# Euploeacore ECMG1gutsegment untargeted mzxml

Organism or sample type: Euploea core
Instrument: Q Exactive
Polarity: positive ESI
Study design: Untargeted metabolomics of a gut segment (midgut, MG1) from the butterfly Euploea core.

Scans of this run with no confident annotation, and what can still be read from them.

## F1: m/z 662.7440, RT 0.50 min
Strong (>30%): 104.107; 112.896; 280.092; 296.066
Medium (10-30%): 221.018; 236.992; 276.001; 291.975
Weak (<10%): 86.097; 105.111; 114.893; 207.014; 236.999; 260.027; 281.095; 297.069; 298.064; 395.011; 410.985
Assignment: Fragments with one fitting formula: 104.107 C5H14NO+, 86.097 C5H12N+. No confident formula. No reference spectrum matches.

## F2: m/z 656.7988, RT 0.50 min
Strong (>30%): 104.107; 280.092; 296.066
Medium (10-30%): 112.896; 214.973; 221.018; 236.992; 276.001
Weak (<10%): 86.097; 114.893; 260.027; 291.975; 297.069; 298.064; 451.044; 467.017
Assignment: Fragments with one fitting formula: 104.107 C5H14NO+, 86.097 C5H12N+. No confident formula. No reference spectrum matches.

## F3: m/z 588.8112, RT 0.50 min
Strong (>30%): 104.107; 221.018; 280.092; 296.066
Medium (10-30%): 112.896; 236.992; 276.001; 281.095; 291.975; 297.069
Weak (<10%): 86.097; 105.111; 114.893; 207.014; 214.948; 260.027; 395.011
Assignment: Fragments with one fitting formula: 104.107 C5H14NO+, 86.097 C5H12N+. No confident formula. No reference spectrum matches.

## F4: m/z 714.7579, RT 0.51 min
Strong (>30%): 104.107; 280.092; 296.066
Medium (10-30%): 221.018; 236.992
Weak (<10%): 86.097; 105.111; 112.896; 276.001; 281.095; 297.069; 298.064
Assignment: Fragments with one fitting formula: 104.107 C5H14NO+, 86.097 C5H12N+. No confident formula. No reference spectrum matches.

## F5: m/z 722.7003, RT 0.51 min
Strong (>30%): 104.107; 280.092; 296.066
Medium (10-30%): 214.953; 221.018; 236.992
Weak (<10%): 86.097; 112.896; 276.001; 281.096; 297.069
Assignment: Fragments with one fitting formula: 104.107 C5H14NO+, 86.097 C5H12N+. No confident formula. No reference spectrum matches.

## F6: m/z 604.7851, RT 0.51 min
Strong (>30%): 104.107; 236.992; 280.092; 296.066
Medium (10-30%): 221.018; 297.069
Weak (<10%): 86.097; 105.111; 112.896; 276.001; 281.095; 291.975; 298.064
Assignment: Fragments with one fitting formula: 104.107 C5H14NO+, 86.097 C5H12N+. No confident formula. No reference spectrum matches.

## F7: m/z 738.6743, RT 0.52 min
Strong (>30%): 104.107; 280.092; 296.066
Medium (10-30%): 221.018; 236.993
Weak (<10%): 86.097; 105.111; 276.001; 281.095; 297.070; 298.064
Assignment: Fragments with one fitting formula: 104.107 C5H14NO+, 86.097 C5H12N+. No confident formula. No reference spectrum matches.

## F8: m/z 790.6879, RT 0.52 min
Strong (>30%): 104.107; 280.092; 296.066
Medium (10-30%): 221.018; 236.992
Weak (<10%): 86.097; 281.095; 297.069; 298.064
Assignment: Fragments with one fitting formula: 104.107 C5H14NO+, 86.097 C5H12N+. No confident formula. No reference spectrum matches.

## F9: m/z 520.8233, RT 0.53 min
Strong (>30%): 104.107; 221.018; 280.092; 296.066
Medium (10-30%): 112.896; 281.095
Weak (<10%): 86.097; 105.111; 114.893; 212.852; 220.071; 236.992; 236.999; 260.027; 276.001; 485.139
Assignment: Fragments with one fitting formula: 104.107 C5H14NO+, 86.097 C5H12N+. No confident formula. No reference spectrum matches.

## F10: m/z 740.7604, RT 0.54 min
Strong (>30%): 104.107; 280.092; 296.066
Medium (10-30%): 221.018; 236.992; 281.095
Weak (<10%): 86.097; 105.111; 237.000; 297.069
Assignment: Fragments with one fitting formula: 104.107 C5H14NO+, 86.097 C5H12N+. No confident formula. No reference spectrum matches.

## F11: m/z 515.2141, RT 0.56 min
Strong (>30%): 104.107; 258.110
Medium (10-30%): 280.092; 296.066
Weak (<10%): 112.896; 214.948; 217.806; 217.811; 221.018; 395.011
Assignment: [2M+H]+ of C8H20NO6P, probably Glycero-3-phosphocholine, C[N+](C)(C)CCOP(=O)([O-])OCC(O)CO. Another ion of the same compound would help confirm this. Estimated probability 0.76.
Assigned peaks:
  104.107: C5H14NO+ choline
  221.018: C2H10N2O8P+
  258.110: C8H21NO6P+
  296.066: C6H20NO8P2+

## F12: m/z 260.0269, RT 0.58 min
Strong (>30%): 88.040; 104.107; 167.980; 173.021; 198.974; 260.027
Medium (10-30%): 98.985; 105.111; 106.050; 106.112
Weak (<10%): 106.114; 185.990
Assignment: Fragments with one fitting formula: 106.050 C3H8NO3+. No confident formula. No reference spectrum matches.

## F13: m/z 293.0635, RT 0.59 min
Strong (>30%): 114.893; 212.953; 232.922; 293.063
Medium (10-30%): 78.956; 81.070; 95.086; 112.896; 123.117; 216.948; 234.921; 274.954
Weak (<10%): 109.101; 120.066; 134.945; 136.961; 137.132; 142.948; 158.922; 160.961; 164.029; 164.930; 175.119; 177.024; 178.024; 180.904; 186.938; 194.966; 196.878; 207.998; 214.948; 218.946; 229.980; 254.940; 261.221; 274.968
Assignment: Likely inorganic or metal-containing ion. Estimated probability 0.65.

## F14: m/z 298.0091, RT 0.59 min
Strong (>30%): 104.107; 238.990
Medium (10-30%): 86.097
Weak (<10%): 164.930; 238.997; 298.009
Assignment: Fragments with one fitting formula: 86.097 C5H12N+. No confident formula. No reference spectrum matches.

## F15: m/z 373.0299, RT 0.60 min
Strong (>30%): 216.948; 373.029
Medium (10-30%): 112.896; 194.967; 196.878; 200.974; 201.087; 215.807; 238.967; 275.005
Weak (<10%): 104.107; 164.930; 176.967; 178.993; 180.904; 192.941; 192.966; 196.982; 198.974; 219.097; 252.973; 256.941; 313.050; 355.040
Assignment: Ion formula C9H19KO11P+; adduct and structure open. Another ion of the same compound would help confirm this. Much of the strong signal is not assigned to this ion.

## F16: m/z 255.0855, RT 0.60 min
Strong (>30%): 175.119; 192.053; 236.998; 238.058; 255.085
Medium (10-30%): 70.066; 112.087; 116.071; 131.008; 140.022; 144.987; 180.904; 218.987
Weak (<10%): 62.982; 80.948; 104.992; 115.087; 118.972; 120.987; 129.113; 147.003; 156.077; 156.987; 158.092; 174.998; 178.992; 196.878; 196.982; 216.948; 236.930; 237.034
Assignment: Tentatively Phospho-arginine, N=C(NCCCC(N)C(=O)O)NP(=O)(O)O (C6H15N4O5P, [M+H]+). Class: Carboxylic acids and derivatives. Estimated probability 0.66.
Assigned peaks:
  70.066: C4H8N+ (C2H8N3O5P lost)
  112.087: C5H10N3+ (CH6NO5P lost)
  115.087: C5H11N2O+ (CH5N2O4P lost)
  116.071: C5H10NO2+ (CH6N3O3P lost)
  129.113: C5H13N4+ (CH3O5P lost)
  156.077: C6H10N3O2+ (H6NO3P lost)
  158.092: C6H12N3O2+ (H4NO3P lost)
  175.119: C6H15N4O2+ (HPO3 lost)
  192.053: C5H11N3O3P+ (CH5NO2 lost)
  238.058: C6H13N3O5P+ (NH3 lost)
  255.085: C6H16N4O5P+ precursor
Structure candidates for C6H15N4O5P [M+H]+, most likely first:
  Phospho-arginine, N=C(NCCCC(N)C(=O)O)NP(=O)(O)O: 0.66
  other: 0.34
